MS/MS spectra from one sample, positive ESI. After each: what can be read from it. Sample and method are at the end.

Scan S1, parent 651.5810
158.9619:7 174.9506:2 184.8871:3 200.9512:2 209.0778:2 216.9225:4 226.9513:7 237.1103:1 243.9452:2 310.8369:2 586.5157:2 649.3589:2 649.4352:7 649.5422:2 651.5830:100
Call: Likely inorganic or metal-containing ion. Observed at 10.7 min.

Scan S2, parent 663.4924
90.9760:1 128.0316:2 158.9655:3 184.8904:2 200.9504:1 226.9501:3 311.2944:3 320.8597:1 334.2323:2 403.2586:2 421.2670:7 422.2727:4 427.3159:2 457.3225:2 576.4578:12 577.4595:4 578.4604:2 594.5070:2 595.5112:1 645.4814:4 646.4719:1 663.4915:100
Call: Tentatively Topostin D (D640), CCCCCCCCCCCCCC(CC(=O)NCC(=O)NC(CO)C(=O)O)OC(=O)CCCCCCCCCCCC(C)C or a related isomer (C36H68N2O7, [M+Na]+). Class: Carboxylic acids and derivatives. Observed at 9.8 min.
Candidates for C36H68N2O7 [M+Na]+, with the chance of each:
  CC(C)CCCCCCCCCCCC(=O)OC(CCCCCCCCCCC(C)C)CC(=O)NCC(=O)NC(CO)C(=O)O, p=30%
  CC(C)CCCCCCCCCCCC(CC(=O)NCC(=O)NC(CO)C(=O)O)OC(=O)CCCCCCCCCCC(C)C (in silico), p=7%
  Topostin D (D640), CCCCCCCCCCCCCC(CC(=O)NCC(=O)NC(CO)C(=O)O)OC(=O)CCCCCCCCCCCC(C)C, p=5%
  NAGlySer 15:0/16:0, CCCCCCCCCCCCCCC(=O)OC(CCCCCCCC)CCCCCCC(=O)NCC(=O)NC(CO)C(=O)O, p=5%
  something else, p=53%
Peaks:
  128.0316 C3H7NNaO3+
  311.2944 C20H39O2+
  334.2323 C18H33NNaO3+
  421.2670 C21H38N2NaO5+
  594.5070 C36H68NO5+
  645.4814 C36H66N2NaO6+
  663.4915 C36H68N2NaO7+ (precursor)

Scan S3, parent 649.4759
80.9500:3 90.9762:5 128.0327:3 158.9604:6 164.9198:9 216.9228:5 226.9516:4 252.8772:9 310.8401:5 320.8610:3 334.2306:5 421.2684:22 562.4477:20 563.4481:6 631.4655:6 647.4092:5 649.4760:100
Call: The ion is C35H66N2NaO7+. This scan alone may not settle the call. Observed at 9.7 min.

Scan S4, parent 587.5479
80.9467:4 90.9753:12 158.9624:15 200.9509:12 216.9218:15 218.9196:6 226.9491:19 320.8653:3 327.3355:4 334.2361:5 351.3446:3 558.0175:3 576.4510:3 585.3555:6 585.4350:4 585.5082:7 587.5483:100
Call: Likely inorganic or metal-containing ion. Observed at 10.5 min.

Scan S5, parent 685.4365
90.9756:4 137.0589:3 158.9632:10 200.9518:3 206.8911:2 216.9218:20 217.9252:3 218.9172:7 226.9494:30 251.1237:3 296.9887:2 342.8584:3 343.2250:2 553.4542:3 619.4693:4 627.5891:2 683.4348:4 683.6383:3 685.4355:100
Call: Tentative composition C42H63NaO4P+. This ion alone may not settle the call. Observed at 10.7 min.

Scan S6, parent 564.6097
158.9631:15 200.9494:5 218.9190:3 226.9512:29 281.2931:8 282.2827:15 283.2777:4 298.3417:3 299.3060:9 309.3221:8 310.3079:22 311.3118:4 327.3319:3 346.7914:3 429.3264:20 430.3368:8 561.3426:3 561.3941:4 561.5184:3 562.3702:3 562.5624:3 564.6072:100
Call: Tentative composition C38H78NO+. Observed at 9.8 min.

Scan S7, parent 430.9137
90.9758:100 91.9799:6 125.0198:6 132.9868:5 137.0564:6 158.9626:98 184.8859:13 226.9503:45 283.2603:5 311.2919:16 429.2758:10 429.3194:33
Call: Probably not a sample metabolite as such: salt cluster ion, C6H6O12Na7+. Observed at 10.4 min.

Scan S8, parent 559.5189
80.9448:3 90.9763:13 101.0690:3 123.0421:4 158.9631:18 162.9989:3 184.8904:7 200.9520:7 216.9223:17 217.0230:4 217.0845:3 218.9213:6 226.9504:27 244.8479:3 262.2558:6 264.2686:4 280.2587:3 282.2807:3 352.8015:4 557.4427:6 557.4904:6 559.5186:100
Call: Likely inorganic or metal-containing ion. Observed at 10.2 min.

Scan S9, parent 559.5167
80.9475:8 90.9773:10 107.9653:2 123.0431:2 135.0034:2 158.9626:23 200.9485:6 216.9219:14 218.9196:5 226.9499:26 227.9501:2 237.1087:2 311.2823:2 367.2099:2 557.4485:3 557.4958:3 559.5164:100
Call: Likely inorganic or metal-containing ion. Observed at 10.6 min.

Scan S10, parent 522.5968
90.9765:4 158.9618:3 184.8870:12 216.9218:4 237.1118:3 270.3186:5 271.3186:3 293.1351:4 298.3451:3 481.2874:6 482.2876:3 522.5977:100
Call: Tentative composition C36H76N+. Observed at 9.4 min.

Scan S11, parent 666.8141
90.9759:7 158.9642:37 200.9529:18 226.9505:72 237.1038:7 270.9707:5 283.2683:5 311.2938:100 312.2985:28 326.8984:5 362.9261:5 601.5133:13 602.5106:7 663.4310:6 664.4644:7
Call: Likely inorganic or metal-containing ion. Observed at 10.5 min.

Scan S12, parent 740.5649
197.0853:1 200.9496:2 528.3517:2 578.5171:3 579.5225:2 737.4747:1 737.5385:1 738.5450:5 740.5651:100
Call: The ion is C40H79NNaO9+. This ion alone may not settle the call. Observed at 9.4 min.

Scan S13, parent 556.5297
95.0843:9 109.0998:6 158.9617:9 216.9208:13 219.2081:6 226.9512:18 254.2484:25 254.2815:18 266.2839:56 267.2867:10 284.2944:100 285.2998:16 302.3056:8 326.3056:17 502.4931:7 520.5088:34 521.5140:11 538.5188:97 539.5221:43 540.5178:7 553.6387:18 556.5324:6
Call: Likely the lipid Cer 34:0;O3 (C34H69NO4, [M+H]+). Observed at 10.2 min.
Peaks:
  95.0843 C7H11+
  109.0998 C8H13+
  254.2815 C17H36N+
  266.2839 C18H36N+
  284.2944 C18H38NO+
  502.4931 C34H64NO+
  520.5088 C34H66NO2+
  538.5188 C34H68NO3+
  556.5324 C34H70NO4+ (precursor)

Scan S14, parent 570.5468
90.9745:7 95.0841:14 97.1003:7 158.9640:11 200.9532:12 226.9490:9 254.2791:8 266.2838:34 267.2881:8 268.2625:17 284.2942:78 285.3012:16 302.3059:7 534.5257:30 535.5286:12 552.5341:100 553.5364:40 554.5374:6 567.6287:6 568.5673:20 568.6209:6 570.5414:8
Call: Tentatively the lipid Cer 35:0;O3 (C35H71NO4, [M+H]+). Observed at 10.4 min.
Peaks:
  95.0841 C7H11+
  97.1003 C7H13+
  266.2838 C18H36N+
  268.2625 C17H34NO+
  284.2942 C18H38NO+
  552.5341 C35H70NO3+
  570.5414 C35H72NO4+ (precursor)

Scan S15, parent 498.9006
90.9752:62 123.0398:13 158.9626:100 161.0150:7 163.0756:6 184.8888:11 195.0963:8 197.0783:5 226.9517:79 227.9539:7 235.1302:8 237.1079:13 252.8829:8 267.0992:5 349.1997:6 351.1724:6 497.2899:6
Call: Probably not a sample metabolite as such: salt cluster ion, C7H7O14Na8+. Observed at 10.3 min.

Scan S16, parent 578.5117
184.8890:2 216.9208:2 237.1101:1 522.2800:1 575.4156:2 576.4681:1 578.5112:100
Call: The ion is C34H69NNaO4+. This ion alone may not settle the call. Observed at 10.1 min.

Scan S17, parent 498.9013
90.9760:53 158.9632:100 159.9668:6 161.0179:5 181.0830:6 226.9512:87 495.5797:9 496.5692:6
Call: Probably not a sample metabolite as such: salt cluster ion, C7H3O10F6Na6+. Observed at 10.8 min.

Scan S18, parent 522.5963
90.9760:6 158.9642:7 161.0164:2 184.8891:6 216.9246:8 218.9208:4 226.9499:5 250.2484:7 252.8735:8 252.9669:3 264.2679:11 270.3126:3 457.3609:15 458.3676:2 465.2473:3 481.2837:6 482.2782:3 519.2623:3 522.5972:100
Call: Tentative composition C36H76N+. This scan alone may not settle the call. Observed at 10.3 min.

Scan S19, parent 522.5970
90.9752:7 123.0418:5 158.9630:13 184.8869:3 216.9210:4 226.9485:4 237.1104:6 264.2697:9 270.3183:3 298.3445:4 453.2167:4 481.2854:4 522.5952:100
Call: Likely inorganic or metal-containing ion. Observed at 10.6 min.

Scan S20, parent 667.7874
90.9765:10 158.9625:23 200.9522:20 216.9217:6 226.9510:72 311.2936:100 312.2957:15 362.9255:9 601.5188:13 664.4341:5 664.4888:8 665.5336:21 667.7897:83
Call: Likely inorganic or metal-containing ion. Observed at 10.5 min.

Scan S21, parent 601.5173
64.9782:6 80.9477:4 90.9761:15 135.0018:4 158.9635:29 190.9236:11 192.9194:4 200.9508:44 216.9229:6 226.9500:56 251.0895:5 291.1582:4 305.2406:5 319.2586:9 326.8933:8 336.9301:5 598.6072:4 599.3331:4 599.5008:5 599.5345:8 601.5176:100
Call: Likely inorganic or metal-containing ion. Observed at 10.5 min.

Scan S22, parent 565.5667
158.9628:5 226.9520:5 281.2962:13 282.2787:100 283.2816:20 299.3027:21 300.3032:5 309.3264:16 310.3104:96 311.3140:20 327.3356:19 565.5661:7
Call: Tentative composition C36H73N2O2+. The call may need more than this one scan. Observed at 9.5 min.
Candidates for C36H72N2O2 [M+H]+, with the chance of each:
  N-[2-(hexadecanoylamino)ethyl]octadecanamide, CCCCCCCCCCCCCCCCCC(=O)NCCNC(=O)CCCCCCCCCCCCCCC, p=11%
  CCCCCCCCCCCCCCCC(=O)NCCN(CC)C(=O)CCCCCCCCCCCCCCC (in silico), p=5%
  something else, p=84%
Peaks:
  282.2787 C18H36NO+
  299.3027 C18H39N2O+
  309.3264 C20H41N2+
  310.3104 C20H40NO+
  327.3356 C20H43N2O+
  565.5661 C36H73N2O2+ (precursor)

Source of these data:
Species: Mus musculus
MS platform: maXis
Time: day 10
Health: healthy
Method: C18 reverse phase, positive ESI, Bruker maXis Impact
Material: feces
Sex: male
Extract: 50% methanol
Treatment: Salmonella infection
Study: SEED - Mouse Fecal Samples
